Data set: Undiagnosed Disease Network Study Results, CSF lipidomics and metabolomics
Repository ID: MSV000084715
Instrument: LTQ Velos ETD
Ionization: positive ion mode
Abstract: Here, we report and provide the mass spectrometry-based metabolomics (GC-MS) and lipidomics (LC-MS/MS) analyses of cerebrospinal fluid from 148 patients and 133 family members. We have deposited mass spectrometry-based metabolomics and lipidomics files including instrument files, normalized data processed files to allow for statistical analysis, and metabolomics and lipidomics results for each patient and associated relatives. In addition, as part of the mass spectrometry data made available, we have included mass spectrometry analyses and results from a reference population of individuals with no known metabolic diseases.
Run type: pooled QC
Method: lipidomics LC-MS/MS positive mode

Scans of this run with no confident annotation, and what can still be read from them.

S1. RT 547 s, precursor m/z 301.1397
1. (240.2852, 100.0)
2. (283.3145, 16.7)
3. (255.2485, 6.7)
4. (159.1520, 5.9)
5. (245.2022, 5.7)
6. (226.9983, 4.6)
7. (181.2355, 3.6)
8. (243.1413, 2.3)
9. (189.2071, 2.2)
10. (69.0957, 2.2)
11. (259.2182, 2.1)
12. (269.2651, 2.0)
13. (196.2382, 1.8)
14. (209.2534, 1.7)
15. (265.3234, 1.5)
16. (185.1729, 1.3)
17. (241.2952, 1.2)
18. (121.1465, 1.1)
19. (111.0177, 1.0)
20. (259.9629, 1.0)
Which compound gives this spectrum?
Best ion formula, uncertain: C16H22NaO4+. This ion alone may not settle the call.

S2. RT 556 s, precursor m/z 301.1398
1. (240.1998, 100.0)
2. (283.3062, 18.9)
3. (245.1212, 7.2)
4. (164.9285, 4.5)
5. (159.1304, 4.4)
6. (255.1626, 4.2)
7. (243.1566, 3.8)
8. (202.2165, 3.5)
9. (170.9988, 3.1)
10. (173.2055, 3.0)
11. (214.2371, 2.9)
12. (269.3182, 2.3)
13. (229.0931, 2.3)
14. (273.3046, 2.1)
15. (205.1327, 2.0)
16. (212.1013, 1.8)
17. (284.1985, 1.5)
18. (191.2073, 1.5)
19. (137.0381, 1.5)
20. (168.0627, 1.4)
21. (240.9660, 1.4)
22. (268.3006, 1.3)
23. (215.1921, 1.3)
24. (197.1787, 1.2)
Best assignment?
Composition C16H22NaO4+; not identified further. This ion alone may not settle the call.

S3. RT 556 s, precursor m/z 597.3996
1. (219.1739, 100.0) = C15H23O+
2. (597.3969, 45.3) = C34H53N4O5+ precursor
3. (164.9285, 2.5)
4. (487.7910, 2.1)
5. (151.0828, 1.8)
6. (262.2801, 1.8)
7. (449.9100, 1.7)
8. (91.9061, 1.5)
9. (211.9430, 1.5)
10. (589.9822, 1.5)
11. (593.3574, 1.4)
12. (221.2665, 1.3)
13. (440.5333, 1.3)
What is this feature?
Likely Cn1c(=O)n(Cc2cc(C(C)(C)C)c(O)c(C(C)(C)C)c2)c(=O)n(Cc2cc(C(C)(C)C)c(O)c(C(C)(C)C)c2)c1=O (C34H49N3O5, [M+NH4]+). This ion alone may not settle the call. Confidence 0.72.

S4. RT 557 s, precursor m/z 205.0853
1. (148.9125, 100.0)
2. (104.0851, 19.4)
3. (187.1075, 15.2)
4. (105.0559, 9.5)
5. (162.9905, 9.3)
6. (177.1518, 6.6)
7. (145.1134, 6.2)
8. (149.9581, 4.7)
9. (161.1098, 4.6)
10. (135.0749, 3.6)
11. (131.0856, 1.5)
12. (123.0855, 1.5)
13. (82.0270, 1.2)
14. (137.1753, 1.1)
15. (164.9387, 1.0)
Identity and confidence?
Best ion formula, uncertain: C12H13O3+. A better scan would help confirm this. Some main peaks are unassigned, so the spectrum may be mixed.

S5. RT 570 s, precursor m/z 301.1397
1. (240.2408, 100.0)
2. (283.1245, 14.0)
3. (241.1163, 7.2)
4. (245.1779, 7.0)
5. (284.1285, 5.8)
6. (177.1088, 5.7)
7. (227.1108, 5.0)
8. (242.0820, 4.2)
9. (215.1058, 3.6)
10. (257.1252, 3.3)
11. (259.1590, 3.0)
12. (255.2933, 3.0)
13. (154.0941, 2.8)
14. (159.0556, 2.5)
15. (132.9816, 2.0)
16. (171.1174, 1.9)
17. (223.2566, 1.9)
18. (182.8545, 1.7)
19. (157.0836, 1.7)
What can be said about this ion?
Composition C16H22NaO4+; not identified further. This ion alone may not settle the call.

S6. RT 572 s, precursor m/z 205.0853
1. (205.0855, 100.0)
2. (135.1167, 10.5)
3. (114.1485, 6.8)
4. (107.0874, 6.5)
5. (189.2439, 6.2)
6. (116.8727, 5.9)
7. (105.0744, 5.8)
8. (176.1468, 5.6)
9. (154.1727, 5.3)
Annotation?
Composition C12H13O3+; not identified further. A better scan would help confirm this.

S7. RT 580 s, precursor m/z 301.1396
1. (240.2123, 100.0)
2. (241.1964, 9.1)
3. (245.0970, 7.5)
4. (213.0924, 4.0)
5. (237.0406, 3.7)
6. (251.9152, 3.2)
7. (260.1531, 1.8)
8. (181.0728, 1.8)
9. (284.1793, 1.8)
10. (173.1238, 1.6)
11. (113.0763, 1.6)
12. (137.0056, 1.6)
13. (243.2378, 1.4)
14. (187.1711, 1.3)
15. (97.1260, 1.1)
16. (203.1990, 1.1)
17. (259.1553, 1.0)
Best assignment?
Composition C16H22NaO4+; not identified further. This ion alone may not settle the call.

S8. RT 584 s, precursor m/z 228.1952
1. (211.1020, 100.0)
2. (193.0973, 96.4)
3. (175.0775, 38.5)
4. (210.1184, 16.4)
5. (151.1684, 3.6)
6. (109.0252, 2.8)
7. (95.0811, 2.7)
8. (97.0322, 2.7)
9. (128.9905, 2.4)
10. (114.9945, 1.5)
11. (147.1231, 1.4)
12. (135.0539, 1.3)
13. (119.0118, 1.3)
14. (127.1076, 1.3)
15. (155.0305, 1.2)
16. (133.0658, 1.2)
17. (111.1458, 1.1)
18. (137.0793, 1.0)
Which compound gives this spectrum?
Composition C13H26NO2+; not identified further. A better scan would help confirm this. Some main peaks are unassigned, so the spectrum may be mixed.

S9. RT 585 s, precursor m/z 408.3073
1. (334.2704, 100.0) = C19H37NNaO2+ (C3H6O2 lost)
2. (266.1723, 65.7) = C13H25NNaO3+
3. (250.1777, 62.5) = C13H25NNaO2+
4. (267.1753, 59.9)
5. (248.1620, 36.3) = C13H23NNaO2+
6. (408.3059, 34.3) = C22H43NNaO4+ precursor
7. (249.1649, 30.4)
8. (137.0181, 24.9)
9. (322.8168, 15.6)
10. (390.2971, 13.0) = C22H41NNaO3+ (H2O lost)
11. (268.1775, 12.1)
12. (178.1204, 10.7) = C9H17NNaO+
13. (221.1739, 8.7) = C11H25O4+
14. (164.1041, 8.4) = C8H15NNaO+
15. (94.0259, 8.4) = C3H5NNaO+
16. (206.1515, 7.6) = C11H21NNaO+
17. (108.0412, 5.0) = C4H7NNaO+
18. (306.8522, 4.6)
19. (150.0893, 4.4) = C7H13NNaO+
20. (122.0579, 4.0) = C5H9NNaO+
21. (102.0282, 3.8)
22. (323.8928, 3.6)
23. (284.9247, 3.6)
24. (171.8943, 3.1)
25. (104.8994, 3.0)
What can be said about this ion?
Best ion formula, uncertain: C22H43NNaO4+. This ion alone may not settle the call. Confidence 0.71.

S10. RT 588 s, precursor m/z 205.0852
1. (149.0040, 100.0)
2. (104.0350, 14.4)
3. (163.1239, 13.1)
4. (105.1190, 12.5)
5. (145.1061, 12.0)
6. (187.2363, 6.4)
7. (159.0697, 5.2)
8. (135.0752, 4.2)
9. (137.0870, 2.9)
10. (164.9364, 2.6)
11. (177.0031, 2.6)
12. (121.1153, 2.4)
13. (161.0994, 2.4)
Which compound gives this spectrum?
Best ion formula, uncertain: C12H13O3+. A better scan would help confirm this. Some main peaks are unassigned, so the spectrum may be mixed.

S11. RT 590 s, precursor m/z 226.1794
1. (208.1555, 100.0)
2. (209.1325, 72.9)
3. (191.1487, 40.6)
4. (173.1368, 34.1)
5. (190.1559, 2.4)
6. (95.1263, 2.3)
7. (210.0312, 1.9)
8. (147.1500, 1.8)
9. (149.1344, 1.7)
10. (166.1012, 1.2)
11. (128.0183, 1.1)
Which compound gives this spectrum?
Composition C13H24NO2+; not identified further. A better scan would help confirm this. Some main peaks are unassigned, so the spectrum may be mixed.

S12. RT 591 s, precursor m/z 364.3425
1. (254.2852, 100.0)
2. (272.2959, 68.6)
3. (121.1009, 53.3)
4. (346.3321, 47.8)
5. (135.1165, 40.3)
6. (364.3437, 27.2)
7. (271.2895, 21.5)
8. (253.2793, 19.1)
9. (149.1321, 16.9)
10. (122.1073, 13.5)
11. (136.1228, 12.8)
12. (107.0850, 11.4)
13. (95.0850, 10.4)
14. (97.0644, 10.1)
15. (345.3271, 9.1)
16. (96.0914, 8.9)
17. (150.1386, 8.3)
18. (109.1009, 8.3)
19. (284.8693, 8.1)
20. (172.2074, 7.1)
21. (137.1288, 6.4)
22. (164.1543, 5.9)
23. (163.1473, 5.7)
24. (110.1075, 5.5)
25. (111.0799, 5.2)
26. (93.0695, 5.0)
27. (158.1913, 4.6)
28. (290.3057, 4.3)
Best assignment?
Mass differences fit H2O to 346.3321. Small ions: 163.1473 C12H19+, 149.1321 C11H17+, 135.1165 C10H15+, 121.1009 C9H13+, 111.0799 C7H11O+, 109.1009 C8H13+, 107.0850 C8H11+, 97.0644 C6H9O+, 95.0850 C7H11+, 93.0695 C7H9+. No formula scored well. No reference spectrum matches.

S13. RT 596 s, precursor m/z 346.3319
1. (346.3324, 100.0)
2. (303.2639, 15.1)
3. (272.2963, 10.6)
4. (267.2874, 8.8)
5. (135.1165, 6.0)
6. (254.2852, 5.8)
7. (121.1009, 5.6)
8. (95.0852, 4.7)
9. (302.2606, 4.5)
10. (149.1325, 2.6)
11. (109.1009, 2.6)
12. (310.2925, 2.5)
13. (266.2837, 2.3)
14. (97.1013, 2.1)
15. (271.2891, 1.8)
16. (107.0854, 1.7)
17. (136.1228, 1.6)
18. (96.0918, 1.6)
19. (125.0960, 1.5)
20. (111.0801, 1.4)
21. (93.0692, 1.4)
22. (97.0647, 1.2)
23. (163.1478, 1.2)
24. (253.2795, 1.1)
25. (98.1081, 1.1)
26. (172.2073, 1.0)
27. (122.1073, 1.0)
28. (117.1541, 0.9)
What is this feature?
Small ions: 135.1165 C10H15+, 125.0960 C8H13O+, 121.1009 C9H13+, 111.0801 C7H11O+, 109.1009 C8H13+, 107.0854 C8H11+, 97.1013 C7H13+, 97.0647 C6H9O+, 95.0852 C7H11+, 93.0692 C7H9+. No formula scored well. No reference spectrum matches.

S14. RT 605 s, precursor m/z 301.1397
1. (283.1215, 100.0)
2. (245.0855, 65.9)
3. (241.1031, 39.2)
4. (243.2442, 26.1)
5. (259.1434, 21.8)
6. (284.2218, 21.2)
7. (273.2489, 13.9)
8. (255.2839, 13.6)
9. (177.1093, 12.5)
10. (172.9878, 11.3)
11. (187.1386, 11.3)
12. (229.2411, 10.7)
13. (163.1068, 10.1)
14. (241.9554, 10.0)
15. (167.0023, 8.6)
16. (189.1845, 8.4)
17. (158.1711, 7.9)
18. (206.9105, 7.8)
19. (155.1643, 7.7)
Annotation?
Best ion formula, uncertain: C16H22NaO4+. A better scan would help confirm this.

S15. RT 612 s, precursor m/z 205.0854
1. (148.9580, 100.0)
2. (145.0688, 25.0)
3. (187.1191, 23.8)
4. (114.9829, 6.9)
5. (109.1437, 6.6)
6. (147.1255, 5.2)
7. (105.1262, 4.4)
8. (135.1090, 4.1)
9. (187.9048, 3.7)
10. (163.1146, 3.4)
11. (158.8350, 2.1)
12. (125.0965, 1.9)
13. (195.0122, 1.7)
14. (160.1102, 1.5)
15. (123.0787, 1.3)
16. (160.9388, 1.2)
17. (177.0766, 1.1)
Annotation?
Best ion formula, uncertain: C12H13O3+. A better scan would help confirm this. Some main peaks are unassigned, so the spectrum may be mixed.

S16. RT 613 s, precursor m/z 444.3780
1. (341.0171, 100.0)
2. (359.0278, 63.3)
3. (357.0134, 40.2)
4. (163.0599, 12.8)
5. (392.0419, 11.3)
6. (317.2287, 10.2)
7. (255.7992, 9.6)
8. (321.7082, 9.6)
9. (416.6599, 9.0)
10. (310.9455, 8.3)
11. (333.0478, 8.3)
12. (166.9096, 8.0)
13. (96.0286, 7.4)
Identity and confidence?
Likely siloxane background ion. Confidence 0.95.

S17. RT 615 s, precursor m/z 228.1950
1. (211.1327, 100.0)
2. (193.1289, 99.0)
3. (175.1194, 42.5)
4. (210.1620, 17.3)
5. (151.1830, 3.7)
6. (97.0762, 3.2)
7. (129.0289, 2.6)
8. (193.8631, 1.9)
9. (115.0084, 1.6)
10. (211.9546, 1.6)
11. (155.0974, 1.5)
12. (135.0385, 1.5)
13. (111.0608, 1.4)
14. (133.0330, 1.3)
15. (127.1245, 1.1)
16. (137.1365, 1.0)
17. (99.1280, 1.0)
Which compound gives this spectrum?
Composition C13H26NO2+; not identified further. A better scan would help confirm this. Some main peaks are unassigned, so the spectrum may be mixed.

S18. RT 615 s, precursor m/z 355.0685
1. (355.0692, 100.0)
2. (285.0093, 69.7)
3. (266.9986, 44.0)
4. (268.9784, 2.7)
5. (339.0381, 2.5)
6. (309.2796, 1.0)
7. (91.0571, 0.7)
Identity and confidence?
Likely siloxane background ion. Confidence 0.95.

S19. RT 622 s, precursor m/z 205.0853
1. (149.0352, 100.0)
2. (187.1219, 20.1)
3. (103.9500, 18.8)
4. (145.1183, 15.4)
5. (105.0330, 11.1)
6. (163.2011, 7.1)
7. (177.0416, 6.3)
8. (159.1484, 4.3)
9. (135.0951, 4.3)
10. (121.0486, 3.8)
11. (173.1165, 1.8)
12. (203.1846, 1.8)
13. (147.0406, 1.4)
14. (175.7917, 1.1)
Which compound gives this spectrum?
Best ion formula, uncertain: C12H13O3+. A better scan would help confirm this. Some main peaks are unassigned, so the spectrum may be mixed.
